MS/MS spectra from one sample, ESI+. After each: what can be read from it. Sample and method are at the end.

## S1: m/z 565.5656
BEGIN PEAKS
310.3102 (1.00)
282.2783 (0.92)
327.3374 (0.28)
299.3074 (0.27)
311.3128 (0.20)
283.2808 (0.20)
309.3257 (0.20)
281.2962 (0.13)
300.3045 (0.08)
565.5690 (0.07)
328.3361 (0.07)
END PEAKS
Assigned ions: 310.3102 C20H40NO+, 282.2783 C18H36NO+. Tentatively N-[2-(hexadecanoylamino)ethyl]octadecanamide, CCCCCCCCCCCCCCCCCC(=O)NCCNC(=O)CCCCCCCCCCCCCCC or a related isomer (C36H72N2O2, [M+H]+). Class: Fatty Acyls. (p = 0.52). RT 9.1 min.
Chance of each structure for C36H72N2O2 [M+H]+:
N-[2-(hexadecanoylamino)ethyl]octadecanamide, CCCCCCCCCCCCCCCCCC(=O)NCCNC(=O)CCCCCCCCCCCCCCC (0.43)
none of these (0.57)

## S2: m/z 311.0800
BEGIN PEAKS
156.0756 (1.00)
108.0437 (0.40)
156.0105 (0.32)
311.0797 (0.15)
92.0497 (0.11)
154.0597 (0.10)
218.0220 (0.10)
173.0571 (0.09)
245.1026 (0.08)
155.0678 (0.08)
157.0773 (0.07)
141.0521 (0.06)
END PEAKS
Fragment formulas: 218.0220 C6H8N3O4S+, 156.0756 C6H10N3O2+, 156.0105 C6H6NO2S+, 154.0597 C6H8N3O2+, 108.0437 C6H6NO+, 92.0497 C6H6N+. [M+H]+ of C12H14N4O4S, probably Sulfadimethoxine, COc1cc(NS(=O)(=O)c2ccc(N)cc2)nc(OC)n1. (p = 0.79). RT 4.4 min.
Chance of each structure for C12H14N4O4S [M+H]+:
Sulfadimethoxine, COc1cc(NS(=O)(=O)c2ccc(N)cc2)nc(OC)n1 (0.79)
sulphamoprine, COc1cc(OC)nc(NS(=O)(=O)c2ccc(N)cc2)n1 (0.09)
Sulfadoxine, COc1ncnc(NS(=O)(=O)c2ccc(N)cc2)c1OC (0.05)
none of these (0.07)

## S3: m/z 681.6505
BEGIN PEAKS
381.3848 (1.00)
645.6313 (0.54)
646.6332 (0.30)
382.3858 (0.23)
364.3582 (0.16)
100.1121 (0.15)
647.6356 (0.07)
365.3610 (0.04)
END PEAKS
Mass differences fit 2 H2O to 645.6313. Tentatively CCCCCCC(O)CCCCCCCCCCC(=O)NCCCCCCNC(=O)CCCCCCCCCCC(O)CCCCCC or a related isomer (C42H84N2O4, [M+H]+). (p = 0.51). RT 9.7 min.
Chance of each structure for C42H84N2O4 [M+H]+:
CCCCCCC(O)CCCCCCCCCCC(=O)NCCCCCCNC(=O)CCCCCCCCCCC(O)CCCCCC (0.51)
CCCCCCCCC(O)CCCCCCCCC(=O)NCCCCCCNC(=O)CCCCCCCCC(O)CCCCCCCC (0.04)
none of these (0.45)

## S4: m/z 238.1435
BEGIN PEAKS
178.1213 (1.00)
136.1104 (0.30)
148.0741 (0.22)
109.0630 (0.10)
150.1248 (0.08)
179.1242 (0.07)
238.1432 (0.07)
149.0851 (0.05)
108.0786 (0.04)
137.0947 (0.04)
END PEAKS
Mass differences fit C2H4O2 to 178.1213. Likely formula C13H19NO3 ([M+H]+, ion C13H20NO3+). (p = 0.86). RT 5.4 min.

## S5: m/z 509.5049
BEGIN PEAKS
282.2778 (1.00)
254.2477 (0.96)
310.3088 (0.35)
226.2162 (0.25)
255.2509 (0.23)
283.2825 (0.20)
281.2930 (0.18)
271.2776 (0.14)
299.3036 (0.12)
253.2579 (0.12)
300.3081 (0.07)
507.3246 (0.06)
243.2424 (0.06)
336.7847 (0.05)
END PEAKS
Tentatively N-[2-(tetradecanoylamino)ethyl]hexadecanamide, CCCCCCCCCCCCCCCC(=O)NCCNC(=O)CCCCCCCCCCCCC or a related isomer (C32H64N2O2, [M+H]+). (p = 0.50). RT 11.2 min.
Chance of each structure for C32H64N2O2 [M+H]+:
N-[2-(tetradecanoylamino)ethyl]hexadecanamide, CCCCCCCCCCCCCCCC(=O)NCCNC(=O)CCCCCCCCCCCCC (0.50)
none of these (0.50)

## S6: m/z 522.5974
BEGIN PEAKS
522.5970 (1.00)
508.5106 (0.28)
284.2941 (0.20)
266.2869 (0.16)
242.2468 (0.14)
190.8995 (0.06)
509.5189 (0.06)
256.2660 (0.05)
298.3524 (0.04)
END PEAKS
Best ion formula, uncertain: C36H76N+. A better scan would help confirm this. RT 11.3 min.

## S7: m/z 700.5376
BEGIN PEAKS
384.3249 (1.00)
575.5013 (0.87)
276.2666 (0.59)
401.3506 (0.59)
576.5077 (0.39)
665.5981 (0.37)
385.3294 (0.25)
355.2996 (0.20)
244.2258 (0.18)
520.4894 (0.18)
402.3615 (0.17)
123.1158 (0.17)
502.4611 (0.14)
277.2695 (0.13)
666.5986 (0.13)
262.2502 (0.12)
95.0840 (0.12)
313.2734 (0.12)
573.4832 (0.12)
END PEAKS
Probably HexCer 33:2;O3, C39H73NO9, as [M+H]+. A better scan would help confirm this. (p = 0.87). RT 9.6 min.

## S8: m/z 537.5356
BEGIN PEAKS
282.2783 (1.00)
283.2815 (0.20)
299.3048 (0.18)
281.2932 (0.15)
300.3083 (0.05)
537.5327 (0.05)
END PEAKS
Main product ions: 299.3048 C18H39N2O+, 282.2783 C18H36NO+, 281.2932 C18H37N2+. Tentatively N-[2-(hexadecanoylamino)ethyl]hexadecanamide, CCCCCCCCCCCCCCCC(=O)NCCNC(=O)CCCCCCCCCCCCCCC or a related isomer (C34H68N2O2, [M+H]+). (p = 0.68). RT 12.0 min.
Chance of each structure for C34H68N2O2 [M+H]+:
N-[2-(hexadecanoylamino)ethyl]hexadecanamide, CCCCCCCCCCCCCCCC(=O)NCCNC(=O)CCCCCCCCCCCCCCC (0.68)
none of these (0.32)

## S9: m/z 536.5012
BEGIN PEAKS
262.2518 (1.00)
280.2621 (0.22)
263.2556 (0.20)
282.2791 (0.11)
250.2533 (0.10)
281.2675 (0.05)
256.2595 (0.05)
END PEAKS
Assigned ions: 280.2621 C18H34NO+, 262.2518 C18H32N+. Tentatively the lipid Cer 34:2;O2 (C34H65NO3, [M+H]+). (p = 0.54). RT 11.0 min.

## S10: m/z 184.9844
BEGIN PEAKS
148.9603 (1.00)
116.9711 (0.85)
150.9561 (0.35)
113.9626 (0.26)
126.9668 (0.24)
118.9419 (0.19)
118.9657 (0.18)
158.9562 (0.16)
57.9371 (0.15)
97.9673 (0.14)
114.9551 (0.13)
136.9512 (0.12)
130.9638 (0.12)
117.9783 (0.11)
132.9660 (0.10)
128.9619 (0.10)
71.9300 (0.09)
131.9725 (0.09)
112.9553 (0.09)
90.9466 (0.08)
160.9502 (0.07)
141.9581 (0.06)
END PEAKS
Likely inorganic or metal-containing ion. (p = 0.80). RT 13.3 min.

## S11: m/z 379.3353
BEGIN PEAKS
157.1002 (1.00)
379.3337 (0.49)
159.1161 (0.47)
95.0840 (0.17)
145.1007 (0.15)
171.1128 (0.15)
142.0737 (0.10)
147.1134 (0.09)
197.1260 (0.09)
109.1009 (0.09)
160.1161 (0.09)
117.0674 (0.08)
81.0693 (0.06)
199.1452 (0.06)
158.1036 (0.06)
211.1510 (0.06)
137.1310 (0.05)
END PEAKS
Fragment formulas: 159.1161 C12H15+, 157.1002 C12H13+, 145.1007 C11H13+, 117.0674 C9H9+, 109.1009 C8H13+, 95.0840 C7H11+. Best ion formula, uncertain: C28H43+. (p = 0.77). RT 10.9 min.
Chance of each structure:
Cc1c2c(cc3c1CCC1(C)C3CCC1C(C)CCC(C)C(C)C)CC(O)CC2 as [M+H-H2O]+ (0.07)
Cc1c2c(cc3c1CCC1(C)C3CCC1C(C)CCC(C)C(C)C)CCC=C2 as [M+H]+ (0.06)
none of these (0.87)

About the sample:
Source given for the study: food metagenome
Instrument: maXis
Material: food
Extract: ethanol-water
Method: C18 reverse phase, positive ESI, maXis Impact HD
Project: GFOP - Food - Plate1-26;28
Repository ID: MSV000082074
